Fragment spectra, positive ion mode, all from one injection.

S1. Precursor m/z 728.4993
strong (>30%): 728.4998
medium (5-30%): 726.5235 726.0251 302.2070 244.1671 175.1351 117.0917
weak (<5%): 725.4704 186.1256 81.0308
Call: Low-mass fragments fit 117.0917 C6H13O2+. RT 490 s.

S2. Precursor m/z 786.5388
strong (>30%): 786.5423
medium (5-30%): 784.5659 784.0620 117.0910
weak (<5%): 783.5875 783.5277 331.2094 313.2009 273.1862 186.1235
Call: Tentative composition C46H77NO7P+. This scan alone may not settle the call. RT 509 s.

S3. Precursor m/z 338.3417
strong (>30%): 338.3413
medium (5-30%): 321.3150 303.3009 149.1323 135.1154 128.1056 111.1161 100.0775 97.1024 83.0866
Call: Likely formula C22H43NO ([M+H]+, ion C22H44NO+). RT 498 s.

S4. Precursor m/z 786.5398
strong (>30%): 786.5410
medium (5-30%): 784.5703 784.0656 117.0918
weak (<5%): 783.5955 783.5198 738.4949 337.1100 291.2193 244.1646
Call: Tentative composition C46H77NO7P+. This scan alone may not settle the call. RT 510 s.

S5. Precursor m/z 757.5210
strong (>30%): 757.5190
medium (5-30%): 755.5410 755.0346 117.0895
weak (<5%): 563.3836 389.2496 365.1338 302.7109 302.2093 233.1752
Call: Unassigned. RT 500 s.

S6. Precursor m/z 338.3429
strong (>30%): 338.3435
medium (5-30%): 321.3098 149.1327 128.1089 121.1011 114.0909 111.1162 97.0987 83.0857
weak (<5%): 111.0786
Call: The ion is C22H44NO+. RT 500 s.

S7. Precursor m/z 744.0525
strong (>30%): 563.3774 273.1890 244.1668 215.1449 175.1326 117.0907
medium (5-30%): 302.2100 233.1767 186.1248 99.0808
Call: Low-mass fragments fit 99.0808 C6H11O+. RT 503 s.

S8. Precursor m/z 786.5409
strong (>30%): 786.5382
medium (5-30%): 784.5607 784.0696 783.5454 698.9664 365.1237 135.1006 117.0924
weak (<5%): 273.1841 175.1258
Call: Tentative composition C46H77NO7P+. This scan alone may not settle the call. RT 508 s.

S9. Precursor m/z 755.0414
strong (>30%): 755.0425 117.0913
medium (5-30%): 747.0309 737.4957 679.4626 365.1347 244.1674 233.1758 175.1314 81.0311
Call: Low-mass fragments fit 117.0913 C6H13O2+. RT 503 s.

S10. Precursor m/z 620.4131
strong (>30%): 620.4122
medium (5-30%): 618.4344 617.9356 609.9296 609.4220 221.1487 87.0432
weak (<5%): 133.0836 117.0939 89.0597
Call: Low-mass fragments fit 89.0597 C4H9O2+, 87.0432 C4H7O2+. RT 489 s.

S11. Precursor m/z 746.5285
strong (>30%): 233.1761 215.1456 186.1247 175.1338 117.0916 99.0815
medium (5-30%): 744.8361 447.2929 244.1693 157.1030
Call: Low-mass fragments fit 117.0916 C6H13O2+. RT 501 s.

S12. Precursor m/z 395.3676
strong (>30%): 395.3670 [C29H47+ precursor]
medium (5-30%): 159.1178 147.1168 [C11H15+] 145.1010 [C11H13+] 133.1014 [C10H13+] 81.0709
weak (<5%): 275.2734 [C20H35+] 111.1171 [C8H15+] 109.1009 [C8H13+] 95.0855 [C7H11+]
Call: Tentative composition C29H47+. (p = 0.88). RT 501 s.
Possible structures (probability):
- 19% Ikshusterol, CCC(CCC(C)C1CCC2C3C(O)C=C4CC(O)CCC4(C)C3CCC12C)C(C)C as [M+H-2H2O]+
- 4% Stigmast-4-ene-3,6-diol, CCC(CCC(C)C1CCC2C3CC(O)C4=CC(O)CCC4(C)C3CCC12C)C(C)C as [M+H-2H2O]+
- 4% CCC(CCC(C)C1CCC2C3C=CC4=CC=CCC4(C)C3CCC12C)C(C)C as [M+H]+
- 73% not listed

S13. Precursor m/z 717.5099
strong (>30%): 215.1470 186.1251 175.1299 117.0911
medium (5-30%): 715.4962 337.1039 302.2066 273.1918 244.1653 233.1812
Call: Low-mass fragments fit 117.0911 C6H13O2+. RT 489 s.

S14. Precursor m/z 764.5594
strong (>30%): 291.2179 233.1753 [C12H25O4+] 175.1325 [C9H19O3+] 117.0909 [C6H13O2+] 115.0762 [C6H11O2+] 108.0875
medium (5-30%): 762.5728 337.1053 262.1993 118.0938
Call: A weak lead: PC O-36:6, C44H78NO7P, [M+H]+. This scan alone may not settle the call. (p = 0.69). RT 511 s.

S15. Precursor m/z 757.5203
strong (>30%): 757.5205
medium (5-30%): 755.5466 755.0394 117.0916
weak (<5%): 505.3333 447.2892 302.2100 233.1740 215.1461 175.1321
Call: Tentative composition C41H75NO9P+. What was isolated is the M+1 isotope of that ion. RT 502 s.

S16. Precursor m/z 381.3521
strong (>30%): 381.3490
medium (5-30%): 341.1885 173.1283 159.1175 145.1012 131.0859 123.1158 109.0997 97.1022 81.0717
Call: Tentative composition C28H45+. This scan alone may not settle the call. RT 486 s.

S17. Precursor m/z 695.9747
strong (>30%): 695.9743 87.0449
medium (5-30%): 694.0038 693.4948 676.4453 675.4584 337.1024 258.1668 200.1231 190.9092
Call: Low-mass fragments fit 87.0449 C4H7O2+. RT 507 s.

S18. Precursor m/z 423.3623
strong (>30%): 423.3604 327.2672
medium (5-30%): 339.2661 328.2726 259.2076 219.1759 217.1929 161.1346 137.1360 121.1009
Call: The ion is C30H47O+. This scan alone may not settle the call. RT 500 s.

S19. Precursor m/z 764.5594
strong (>30%): 233.1740 [C12H25O4+] 204.1543 175.1320 [C9H19O3+] 117.0907 [C6H13O2+]
medium (5-30%): 291.2182 [C18H29NO2+•] 262.1955 176.1368 137.1100 101.0959 [C6H13O+] 87.0446 [C4H7O2+]
Call: A weak lead: PC 36:4, C44H80NO8P, [M+H-H2O]+. This scan alone may not settle the call. (p = 0.68). RT 513 s.

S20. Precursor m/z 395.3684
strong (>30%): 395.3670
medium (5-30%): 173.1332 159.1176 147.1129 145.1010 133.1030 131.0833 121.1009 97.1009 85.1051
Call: Tentative composition C29H47+. RT 502 s.

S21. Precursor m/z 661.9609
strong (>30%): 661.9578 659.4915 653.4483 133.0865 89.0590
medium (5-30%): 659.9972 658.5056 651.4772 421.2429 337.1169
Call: Low-mass fragments fit 133.0865 C6H13O3+, 89.0590 C4H9O2+. RT 485 s.

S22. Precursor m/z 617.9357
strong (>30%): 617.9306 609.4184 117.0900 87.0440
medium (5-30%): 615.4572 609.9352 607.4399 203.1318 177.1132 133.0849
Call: Low-mass fragments fit 87.0440 C4H7O2+. RT 488 s.

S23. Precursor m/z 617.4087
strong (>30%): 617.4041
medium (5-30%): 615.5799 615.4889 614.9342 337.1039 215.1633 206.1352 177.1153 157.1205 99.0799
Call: Tentative composition C36H57O8+. This scan alone may not settle the call. RT 508 s.

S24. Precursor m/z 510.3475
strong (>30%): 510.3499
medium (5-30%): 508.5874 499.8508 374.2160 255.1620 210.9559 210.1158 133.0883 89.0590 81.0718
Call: Low-mass fragments fit 89.0590 C4H9O2+. RT 496 s.

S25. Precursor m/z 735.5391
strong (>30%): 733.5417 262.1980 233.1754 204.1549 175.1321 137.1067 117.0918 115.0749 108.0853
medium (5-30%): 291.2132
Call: Low-mass fragments fit 137.1067 C8H13N2+, 117.0918 C6H13O2+. RT 505 s.

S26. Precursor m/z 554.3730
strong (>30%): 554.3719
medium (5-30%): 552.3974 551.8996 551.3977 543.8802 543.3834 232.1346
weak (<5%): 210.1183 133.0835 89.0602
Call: Low-mass fragments fit 89.0602 C4H9O2+. RT 492 s.

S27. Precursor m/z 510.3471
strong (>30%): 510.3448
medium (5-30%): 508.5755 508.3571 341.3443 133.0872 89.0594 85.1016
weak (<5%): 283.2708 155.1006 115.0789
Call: Low-mass fragments fit 89.0594 C4H9O2+, 85.1016 C6H13+. RT 494 s.

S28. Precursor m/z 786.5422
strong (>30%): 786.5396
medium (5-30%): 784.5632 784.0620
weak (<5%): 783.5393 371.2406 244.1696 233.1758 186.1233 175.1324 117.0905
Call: Tentative composition C46H77NO7P+. This scan alone may not settle the call. RT 511 s.

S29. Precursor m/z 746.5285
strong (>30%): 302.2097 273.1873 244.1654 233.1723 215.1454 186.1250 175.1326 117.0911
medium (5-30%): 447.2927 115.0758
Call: Low-mass fragments fit 117.0911 C6H13O2+, 115.0758 C6H11O2+. RT 503 s.

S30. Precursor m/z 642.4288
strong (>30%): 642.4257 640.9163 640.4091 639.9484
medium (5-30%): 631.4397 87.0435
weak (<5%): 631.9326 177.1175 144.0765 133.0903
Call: Low-mass fragments fit 144.0765 C5H10N3O2+, 87.0435 C4H7O2+. RT 486 s.

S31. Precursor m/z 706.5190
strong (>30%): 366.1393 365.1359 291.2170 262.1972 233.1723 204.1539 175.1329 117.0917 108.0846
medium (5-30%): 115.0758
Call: Low-mass fragments fit 117.0917 C6H13O2+, 115.0758 C6H11O2+. RT 494 s.

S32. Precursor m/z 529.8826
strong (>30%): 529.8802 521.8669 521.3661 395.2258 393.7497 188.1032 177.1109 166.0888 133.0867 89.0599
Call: Low-mass fragments fit 133.0867 C6H13O3+, 89.0599 C4H9O2+. RT 493 s.

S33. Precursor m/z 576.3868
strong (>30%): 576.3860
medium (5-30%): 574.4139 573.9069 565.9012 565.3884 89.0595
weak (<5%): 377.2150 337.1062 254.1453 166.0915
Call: Low-mass fragments fit 89.0595 C4H9O2+. RT 491 s.

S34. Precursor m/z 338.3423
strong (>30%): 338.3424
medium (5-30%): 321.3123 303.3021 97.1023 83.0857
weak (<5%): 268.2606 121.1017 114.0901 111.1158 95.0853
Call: The ion is C22H44NO+. This scan alone may not settle the call. RT 498 s.

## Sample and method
Species: Homo sapiens
Instrument: maXis
Study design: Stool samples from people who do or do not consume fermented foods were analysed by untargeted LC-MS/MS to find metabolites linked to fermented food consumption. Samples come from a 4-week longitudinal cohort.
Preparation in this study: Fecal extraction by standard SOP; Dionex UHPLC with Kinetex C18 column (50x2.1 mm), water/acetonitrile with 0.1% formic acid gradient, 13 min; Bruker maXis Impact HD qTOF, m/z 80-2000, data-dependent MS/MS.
Material: feces
Study: Danone fermentation study
Keywords: fecal, fermentation, fermented foods
